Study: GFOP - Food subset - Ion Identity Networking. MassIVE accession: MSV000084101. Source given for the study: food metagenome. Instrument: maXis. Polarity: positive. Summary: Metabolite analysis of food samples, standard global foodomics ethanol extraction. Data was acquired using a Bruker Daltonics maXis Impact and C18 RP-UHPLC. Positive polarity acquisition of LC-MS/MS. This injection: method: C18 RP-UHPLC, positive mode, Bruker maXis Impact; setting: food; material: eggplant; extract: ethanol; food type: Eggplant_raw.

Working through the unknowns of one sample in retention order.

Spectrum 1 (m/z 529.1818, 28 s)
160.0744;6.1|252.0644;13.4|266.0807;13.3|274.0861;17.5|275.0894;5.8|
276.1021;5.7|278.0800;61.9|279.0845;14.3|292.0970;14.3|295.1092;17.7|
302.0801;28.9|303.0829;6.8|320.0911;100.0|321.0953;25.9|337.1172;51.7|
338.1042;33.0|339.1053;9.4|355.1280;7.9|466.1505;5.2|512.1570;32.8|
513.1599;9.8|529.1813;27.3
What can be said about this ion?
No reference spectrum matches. Ranked ion formulas (unconfirmed): C26H29N2O10+ (score 0.57, explains 100%). Under C26H29N2O10+: assigned ions: 512.1570 C26H26NO10+, 466.1505 C25H24NO8+, 337.1172 C19H17N2O4+, 320.0911 C19H14NO4+, 302.0801 C19H12NO3+, 295.1092 C17H15N2O3+, 292.0970 C18H14NO3+, 278.0800 C17H12NO3+, 276.1021 C18H14NO2+, 274.0861 C18H12NO2+, 266.0807 C16H12NO3+, 252.0644 C15H10NO3+, 160.0744 C10H10NO+. Neutral losses: NH3 to 512.1570.

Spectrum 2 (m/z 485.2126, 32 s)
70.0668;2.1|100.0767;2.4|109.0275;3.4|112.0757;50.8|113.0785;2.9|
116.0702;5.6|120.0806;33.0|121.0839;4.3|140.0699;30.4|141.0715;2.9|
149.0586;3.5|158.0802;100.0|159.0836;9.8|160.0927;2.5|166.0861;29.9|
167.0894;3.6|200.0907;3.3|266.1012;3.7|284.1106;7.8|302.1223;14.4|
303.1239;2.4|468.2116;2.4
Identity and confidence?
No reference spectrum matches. Ranked ion formulas (unconfirmed): C22H33N2O10+ (score 0.10, explains 90%). Small ions: 116.0702 C5H10NO2+.

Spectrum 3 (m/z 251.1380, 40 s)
72.0821;1.4|89.0392;3.1|107.0491;1.7|117.0332;9.2 C8H5O+ (C5H14N2O2 lost)|135.0435;30.4 C8H7O2+ (C5H12N2O lost)|
136.0467;2.6|145.0280;20.0|146.0315;1.6|163.0384;100.0 C9H7O3+ caffeoyl acylium|164.0416;8.1|
165.0433;1.0|234.1117;1.7
Which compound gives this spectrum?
Likely Caffeoyl putrescin, NCCCCNC(=O)C=Cc1ccc(O)c(O)c1 (C13H18N2O3, [M+H]+). Confidence 0.88.
Possible structures for C13H18N2O3 [M+H]+ (probability): Caffeoyl putrescin, NCCCCNC(=O)C=Cc1ccc(O)c(O)c1: 0.88; something else: 0.12

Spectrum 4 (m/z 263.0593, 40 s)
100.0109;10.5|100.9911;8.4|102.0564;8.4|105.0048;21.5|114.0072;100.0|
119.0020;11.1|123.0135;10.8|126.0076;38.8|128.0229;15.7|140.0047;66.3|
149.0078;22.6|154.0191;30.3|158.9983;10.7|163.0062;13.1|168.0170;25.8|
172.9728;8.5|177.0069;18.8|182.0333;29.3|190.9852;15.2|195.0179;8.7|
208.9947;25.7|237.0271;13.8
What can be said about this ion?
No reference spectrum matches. No confident formula.

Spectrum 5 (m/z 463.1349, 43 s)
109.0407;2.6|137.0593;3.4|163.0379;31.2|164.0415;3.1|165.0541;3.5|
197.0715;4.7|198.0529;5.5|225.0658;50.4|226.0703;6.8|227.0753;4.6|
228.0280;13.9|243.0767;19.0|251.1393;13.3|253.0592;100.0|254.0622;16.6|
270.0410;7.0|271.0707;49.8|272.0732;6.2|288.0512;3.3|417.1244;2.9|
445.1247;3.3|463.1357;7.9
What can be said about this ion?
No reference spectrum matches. Ranked ion formulas (unconfirmed): C21H23N2O10+ (score 0.50, explains 100%).

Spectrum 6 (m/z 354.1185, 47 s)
70.0671;1.6|115.0881;1.2|117.0326;2.9|134.0604;10.6 C8H8NO+|135.0649;2.1|
144.0442;2.9|145.0305;1.9|146.0346;1.2|162.0540;100.0 C9H8NO2+ (C7H12O6 lost)|163.0416;6.5|
163.0566;7.5|164.0393;1.1|180.0657;15.9 C9H10NO3+ (C7H10O5 lost)|181.0683;1.7|215.1385;16.2|
308.1102;2.7
Annotation?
[M+H]+ of C16H19NO8; a weak lead is Nc1ccc(C=CC(=O)OC2CC(O)(C(=O)O)CC(O)C2O)cc1O or something close to it. Confidence 0.52.
Possible structures for C16H19NO8 [M+H]+ (probability): Nc1cc(C=CC(=O)OC2CC(O)(C(=O)O)CC(O)C2O)ccc1O: 0.28; Nc1ccc(C=CC(=O)OC2CC(O)(C(=O)O)CC(O)C2O)cc1O: 0.28; something else: 0.44

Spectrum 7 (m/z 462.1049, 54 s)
110.0258;7.8 C2H8NO2S+|163.0388;100.0 C9H7O3+|164.0388;11.3 C5H10NO3S+|164.0703;5.9 C9H10NO2+|165.0544;8.7 C9H9O3+|
181.0855;7.6 C10H13O3+|188.0709;14.4 C11H10NO2+|189.0570;6.0 C8H13O3S+|205.0988;6.5 C16H13+|206.0797;4.9 C11H12NO3+|
228.0305;56.3|229.0359;5.8|252.0775;5.8|270.0414;23.1 C11H12NO5S+ (C7H12O6 lost)|271.0496;5.3 C8H15O8S+ (C10H9NO3 lost)|
285.0988;12.6|286.0964;4.9|288.0513;14.7 C11H14NO6S+ (C7H10O5 lost)|413.1451;4.9|444.0921;8.6 C18H22NO10S+ (H2O lost)|
459.1517;7.9|462.1068;6.5 precursor
What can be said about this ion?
Ion C18H24NO11S+, likely [M+H]+ of C18H23NO11S; structure open. Confidence 0.90.

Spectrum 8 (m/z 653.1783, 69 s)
216.0679;1.3|289.0826;1.4|307.0894;4.3|329.0715;3.7|331.0919;1.3|
349.1032;2.0|376.0967;1.3|491.1268;10.9 C20H24N2NaO11+ (C6H10O5 lost)|492.0840;1.2|492.1344;3.3|
538.1550;12.2|539.1595;3.6|622.0433;1.7|653.1804;100.0 precursor
Identity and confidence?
Ion C26H34N2NaO16+, likely [M+Na]+ of C26H34N2O16; structure open. Another ion of the same compound would help confirm this. Confidence 0.90.

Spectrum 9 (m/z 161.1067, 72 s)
91.0547;4.2 C7H7+ (C3H6N2 lost)|103.0543;1.3|115.0538;13.7 C9H7+ (CH6N2 lost)|116.0584;3.6|117.0675;17.8|
118.0664;2.8|127.0523;2.1|128.0509;2.4|129.0493;1.1|132.0801;1.4|
142.0623;2.8|143.0721;37.9|144.0801;100.0 C10H10N+ (NH3 lost)|145.0835;10.8|155.0598;12.9|
156.0627;1.9
Which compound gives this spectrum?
Likely Tryptamine, NCCc1c[nH]c2ccccc12 (C10H12N2, [M+H]+). Class: Indoles and derivatives. This scan alone may not settle the call. Confidence 0.77.
Possible structures for C10H12N2 [M+H]+ (probability): Tryptamine, NCCc1c[nH]c2ccccc12: 0.77; something else: 0.23

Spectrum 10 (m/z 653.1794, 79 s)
146.0623;1.6|174.0529;1.6|188.0729;1.2|216.0572;1.2|307.0895;2.3|
308.0999;1.3|329.0738;4.4 C14H14N2NaO6+|347.0899;2.1|349.1033;2.7|376.0959;2.0|
433.1460;2.4|491.1277;7.8|492.1332;3.3|520.1454;1.4|533.1404;1.7|
538.1541;11.4|539.1388;2.4|635.1697;1.2 C26H32N2NaO15+ (H2O lost)|653.1805;100.0 precursor
Best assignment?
Ion C26H34N2NaO16+, likely [M+Na]+ of C26H34N2O16; structure open. Another ion of the same compound would help confirm this. Confidence 0.89.

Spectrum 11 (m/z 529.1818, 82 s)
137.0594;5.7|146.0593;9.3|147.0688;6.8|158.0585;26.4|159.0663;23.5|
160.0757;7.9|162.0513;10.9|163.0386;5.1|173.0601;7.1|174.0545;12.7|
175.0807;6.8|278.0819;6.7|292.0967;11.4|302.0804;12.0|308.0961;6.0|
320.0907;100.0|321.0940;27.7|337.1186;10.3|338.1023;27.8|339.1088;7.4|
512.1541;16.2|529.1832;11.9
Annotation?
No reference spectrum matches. Ranked ion formulas (unconfirmed): C26H29N2O10+ (score 0.43, explains 97%). Neutral losses: NH3 to 512.1541.

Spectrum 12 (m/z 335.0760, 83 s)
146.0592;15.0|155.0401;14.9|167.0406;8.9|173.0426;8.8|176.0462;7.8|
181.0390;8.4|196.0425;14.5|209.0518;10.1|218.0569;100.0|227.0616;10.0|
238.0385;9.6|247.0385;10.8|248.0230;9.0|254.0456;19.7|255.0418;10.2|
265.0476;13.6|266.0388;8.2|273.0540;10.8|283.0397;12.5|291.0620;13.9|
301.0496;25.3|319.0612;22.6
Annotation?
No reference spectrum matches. Ranked ion formulas (unconfirmed): C9H21ClN2O7P+ (score 0.19, explains 100%).

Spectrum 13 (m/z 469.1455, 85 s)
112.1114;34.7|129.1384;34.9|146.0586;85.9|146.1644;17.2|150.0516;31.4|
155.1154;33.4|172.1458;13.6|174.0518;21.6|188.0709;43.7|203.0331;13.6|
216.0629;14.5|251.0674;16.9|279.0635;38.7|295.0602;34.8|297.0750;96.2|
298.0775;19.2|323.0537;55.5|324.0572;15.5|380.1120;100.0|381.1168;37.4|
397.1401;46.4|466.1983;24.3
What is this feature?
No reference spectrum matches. Ranked ion formulas (unconfirmed): C20H25N2O11+ (score 0.20, explains 88%). Small ions: 146.1644 C7H20N3+, 129.1384 C7H17N2+, 112.1114 C7H14N+.

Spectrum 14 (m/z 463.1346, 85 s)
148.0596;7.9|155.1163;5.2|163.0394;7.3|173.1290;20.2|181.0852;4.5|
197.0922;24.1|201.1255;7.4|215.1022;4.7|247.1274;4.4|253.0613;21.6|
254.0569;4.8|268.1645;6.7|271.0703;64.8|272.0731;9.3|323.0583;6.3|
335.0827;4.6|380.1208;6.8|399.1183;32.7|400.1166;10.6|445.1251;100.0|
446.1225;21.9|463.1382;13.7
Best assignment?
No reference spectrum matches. Ranked ion formulas (unconfirmed): C22H27N2O5S2+ (score 0.37, explains 94%); C16H28KN2O11+ (score 0.23, explains 94%). Neutral losses: H2O to 445.1251, CH2O2 + H2O to 399.1183.

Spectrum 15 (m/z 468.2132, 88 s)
112.1126;8.2 C7H14N+|129.1389;10.8 C7H17N2+|146.0589;9.7 C9H8NO+|146.1646;6.5 C7H20N3+|150.0516;9.5 C3H8N3O4+|
155.1164;26.0 C8H15N2O+|188.0683;8.9|251.0717;8.4 C16H11O3+|279.0639;20.3|295.0607;15.8 C17H11O5+ (C8H19N3O lost)|
297.0740;38.7 C17H13O5+ (C8H17N3O lost)|298.0776;6.7|323.0565;22.4 C18H11O6+ (C7H19N3 lost)|380.1147;34.7 C21H18NO6+ (C4H12N2 lost)|381.1189;7.9|
395.1198;6.8 C21H19N2O6+ (C4H11N lost)|397.1391;15.9 C21H21N2O6+ (C4H9N lost)|447.1321;5.7|450.1972;6.0 C25H28N3O5+ (H2O lost)|451.1839;8.7 C25H27N2O6+ (NH3 lost)|
466.1950;12.6|468.2115;100.0 precursor
Identity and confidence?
Ion formula probably C25H30N3O6+. Confidence 0.68.
Possible structures for C25H29N3O6 [M+H]+ (probability): NCCCCNCCCNC(=O)C(=C1OC(=O)C(c2ccc(O)cc2)=C1O)c1ccc(O)cc1 (in silico): 0.13; something else: 0.87

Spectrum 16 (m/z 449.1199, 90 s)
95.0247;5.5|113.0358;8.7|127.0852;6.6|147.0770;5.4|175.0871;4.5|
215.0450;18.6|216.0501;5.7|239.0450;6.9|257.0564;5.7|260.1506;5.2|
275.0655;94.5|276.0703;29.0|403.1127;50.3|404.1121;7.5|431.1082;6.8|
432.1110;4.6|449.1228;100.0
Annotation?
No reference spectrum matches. Ranked ion formulas (unconfirmed): C20H21N2O10+ (score 0.71, explains 100%). The first would be C20H20N2O10 as [M+H]+. Under C20H21N2O10+: fragment formulas: 431.1082 C20H19N2O9+, 403.1127 C19H19N2O8+, 275.0655 C13H11N2O5+, 239.0450 C13H7N2O3+, 215.0450 C11H7N2O3+, 175.0871 C10H11N2O+, 147.0770 C5H11N2O3+, 127.0852 C6H11N2O+, 113.0358 C4H5N2O2+, 95.0247 C4H3N2O+. Neutral losses: CH2O2 to 403.1127.

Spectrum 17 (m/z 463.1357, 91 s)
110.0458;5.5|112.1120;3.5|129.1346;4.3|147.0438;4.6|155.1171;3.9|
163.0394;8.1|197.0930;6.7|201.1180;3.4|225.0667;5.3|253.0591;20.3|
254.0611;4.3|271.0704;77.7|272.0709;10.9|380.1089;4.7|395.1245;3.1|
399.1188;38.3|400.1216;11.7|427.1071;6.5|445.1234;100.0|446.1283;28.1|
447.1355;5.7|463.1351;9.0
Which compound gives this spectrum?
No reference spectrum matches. Ranked ion formulas (unconfirmed): C21H23N2O10+ (score 0.76, explains 91%). The first would be C21H22N2O10 as [M+H]+. Under C21H23N2O10+: fragments: 445.1234 C21H21N2O9+, 399.1188 C20H19N2O7+, 271.0704 C14H11N2O4+, 253.0591 C14H9N2O3+, 225.0667 C13H9N2O2+, 197.0930 C9H13N2O3+, 163.0394 C9H7O3+, 147.0438 C9H7O2+, 110.0458 C2H8NO4+. Neutral losses: H2O to 445.1234, CH2O2 + H2O to 399.1188.

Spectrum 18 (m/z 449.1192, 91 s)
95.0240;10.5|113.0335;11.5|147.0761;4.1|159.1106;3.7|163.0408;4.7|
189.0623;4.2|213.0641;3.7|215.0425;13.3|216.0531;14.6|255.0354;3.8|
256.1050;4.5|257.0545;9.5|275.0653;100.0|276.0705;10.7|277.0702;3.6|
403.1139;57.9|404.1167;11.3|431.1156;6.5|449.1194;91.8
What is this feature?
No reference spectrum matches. Ranked ion formulas (unconfirmed): C20H21N2O10+ (score 0.68, explains 96%). The first would be C20H20N2O10 as [M+H]+. Under C20H21N2O10+: peaks explained: 403.1139 C19H19N2O8+, 275.0653 C13H11N2O5+, 257.0545 C13H9N2O4+, 147.0761 C5H11N2O3+, 113.0335 C4H5N2O2+, 95.0240 C4H3N2O+. Neutral losses: CH2O2 to 403.1139.

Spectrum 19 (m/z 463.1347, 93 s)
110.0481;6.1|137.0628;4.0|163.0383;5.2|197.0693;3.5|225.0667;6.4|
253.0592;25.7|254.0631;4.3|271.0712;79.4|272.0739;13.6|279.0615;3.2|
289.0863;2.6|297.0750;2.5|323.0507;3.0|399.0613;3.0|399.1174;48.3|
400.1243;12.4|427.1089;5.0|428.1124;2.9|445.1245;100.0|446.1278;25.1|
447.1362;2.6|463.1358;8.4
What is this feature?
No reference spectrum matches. Ranked ion formulas (unconfirmed): C21H23N2O10+ (score 0.60, explains 95%); C22H27N2O5S2+ (score 0.15, explains 98%). The first would be C21H22N2O10 as [M+H]+. Under C21H23N2O10+: fragments: 445.1245 C21H21N2O9+, 427.1089 C21H19N2O8+, 399.1174 C20H19N2O7+, 271.0712 C14H11N2O4+, 253.0592 C14H9N2O3+, 225.0667 C13H9N2O2+, 163.0383 C9H7O3+. Neutral losses: H2O to 445.1245, CH2O2 + H2O to 399.1174.

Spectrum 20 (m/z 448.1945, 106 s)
132.0425;4.8|152.0167;6.8|163.0396;10.9 C9H7O3+|168.0914;4.2|177.0479;4.0|
202.0975;4.6 C11H12N3O+|216.1179;4.4|259.1177;100.0|260.1227;14.0|275.0645;4.2 C13H11N2O5+ (C6H15N5O lost)|
284.1147;10.4|301.1389;13.8|302.1242;42.9 C14H16N5O3+ (C5H10N2O3 lost)|303.1276;6.4|406.1709;31.7 C18H24N5O6+ (CH2N2 lost)|
407.1806;4.2|448.1913;45.0 precursor
Best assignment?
[M+H]+ of C19H25N7O6; best candidate, uncertain: NC1=NC2NCC(CNc3ccc(C(=O)NC(CCC(=O)O)C(=O)O)cc3)NC2C(=O)N1. Class: Carboxylic acids and derivatives. Confidence 0.58.
Possible structures for C19H25N7O6 [M+H]+ (probability): NC1=NC2NCC(CNc3ccc(C(=O)NC(CCC(=O)O)C(=O)O)cc3)NC2C(=O)N1: 0.58; something else: 0.42

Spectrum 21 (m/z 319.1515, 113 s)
132.0430;6.6 C8H6NO+ (C6H13N5O2 lost)|140.0818;5.4 C6H10N3O+ (C8H9N3O2 lost)|148.0314;3.1|163.0368;6.7|171.0984;19.3|
187.0856;4.8 C11H11N2O+ (C3H8N4O2 lost)|191.0287;3.4|231.0749;17.4 C12H11N2O3+ (C2H8N4 lost)|232.0821;5.8 C10H10N5O2+ (C4H9NO lost)|232.1093;3.2|
233.1375;5.3|234.1370;3.1|237.0096;4.3|242.0883;3.6|255.0219;3.0|
259.1189;39.4 C13H15N4O2+ (CH4N2O lost)|260.1238;3.7|277.1277;100.0 C13H17N4O3+ (CH2N2 lost)|278.1326;12.8|284.1147;13.5 C14H14N5O2+ (H2O + NH3 lost)|
302.1230;40.6 C14H16N5O3+ (NH3 lost)|319.1532;14.0 precursor
What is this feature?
Ion formula probably C14H19N6O3+. Confidence 0.77.

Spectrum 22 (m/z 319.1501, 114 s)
111.0544;3.8|132.0437;5.0 C8H6NO+ (C6H13N5O2 lost)|134.0605;2.5|140.0805;4.5 C6H10N3O+ (C8H9N3O2 lost)|150.0550;5.1 C8H8NO2+ (C6H11N5O lost)|
163.0385;5.2 C9H7O3+ (C5H12N6 lost)|171.0979;22.8|231.0769;22.6 C12H11N2O3+ (C2H8N4 lost)|232.0769;2.3|233.0947;2.6|
233.1393;7.0 C12H17N4O+ (C2H2N2O2 lost)|242.0921;3.1|257.1015;3.5|259.1170;31.9 C13H15N4O2+ (CH4N2O lost)|260.1238;5.0|
277.1280;100.0 C13H17N4O3+ (CH2N2 lost)|278.1311;12.2|284.1130;12.9 C14H14N5O2+ (H2O + NH3 lost)|285.1164;3.0|302.1245;30.9 C14H16N5O3+ (NH3 lost)|
303.1276;4.9|319.1489;8.9 precursor
What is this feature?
Ion formula probably C14H19N6O3+. Confidence 0.77.
